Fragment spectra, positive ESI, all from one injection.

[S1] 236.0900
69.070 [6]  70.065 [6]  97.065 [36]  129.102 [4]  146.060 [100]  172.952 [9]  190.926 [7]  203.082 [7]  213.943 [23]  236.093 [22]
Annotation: Small ions: 97.065 C6H9O+, 70.065 C4H8N+, 69.070 C5H9+. Elutes at 0.4 min.

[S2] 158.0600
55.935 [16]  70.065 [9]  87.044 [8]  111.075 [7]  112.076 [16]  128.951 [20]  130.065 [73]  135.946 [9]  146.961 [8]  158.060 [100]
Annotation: Mass differences fit CO to 130.065. Ion formula probably C10H8NO+. Elutes at 0.5 min.

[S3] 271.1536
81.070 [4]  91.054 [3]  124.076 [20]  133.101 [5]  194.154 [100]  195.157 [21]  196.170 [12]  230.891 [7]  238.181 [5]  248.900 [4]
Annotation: Small ions: 133.101 C10H13+, 124.076 C7H10NO+. Elutes at 3.0 min.

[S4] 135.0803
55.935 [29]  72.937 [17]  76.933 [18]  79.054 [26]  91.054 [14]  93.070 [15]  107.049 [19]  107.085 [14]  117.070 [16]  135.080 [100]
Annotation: Mass differences fit H2O to 117.070, CO to 107.085, C2H4 to 107.049, C2H2O to 93.070. Fragment formulas: 117.070 C9H9+, 107.049 C7H7O+, 93.070 C7H9+, 79.054 C6H7+. Ion formula C9H11O+; adduct and structure open. Estimated probability 1.00. Elutes at 3.0 min.

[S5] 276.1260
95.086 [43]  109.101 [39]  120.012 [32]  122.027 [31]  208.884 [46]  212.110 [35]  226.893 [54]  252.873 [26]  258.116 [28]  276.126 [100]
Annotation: Mass differences fit H2O to 258.116, CH2O2 + H2O to 212.110. Main product ions: 109.101 C8H13+, 95.086 C7H11+. Ion formula probably C12H22NO4S+. Estimated probability 0.74. Elutes at 3.1 min.
Candidates for C12H21NO4S [M+H]+, with the chance of each: 0.10 O=C(O)CC1(CN2CCCS2(=O)=O)CCCCC1 | 0.90 something else

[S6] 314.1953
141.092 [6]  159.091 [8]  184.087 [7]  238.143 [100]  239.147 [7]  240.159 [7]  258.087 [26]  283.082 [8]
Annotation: Small ions: 159.091 C10H11N2+. Ranked ion formulas (unconfirmed): C16H28NO5+ (41% of fragment height). Elutes at 3.1 min.

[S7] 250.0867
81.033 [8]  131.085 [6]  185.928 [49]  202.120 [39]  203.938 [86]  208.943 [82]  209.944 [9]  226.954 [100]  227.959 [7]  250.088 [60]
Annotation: Small ions: 81.033 C5H5O+. Elutes at 3.4 min.

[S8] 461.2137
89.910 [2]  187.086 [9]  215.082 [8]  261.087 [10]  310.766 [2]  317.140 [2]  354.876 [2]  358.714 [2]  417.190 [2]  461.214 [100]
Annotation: Unassigned. Elutes at 3.6 min.

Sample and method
Species: Mus musculus
MS platform: Q Exactive
Run details: sex: female; method: C18 reverse phase, positive ESI, Q Exactive; extract: methanol-water (1:1); material: kidney
Study: ABX 3D Mouse Plates 17-21
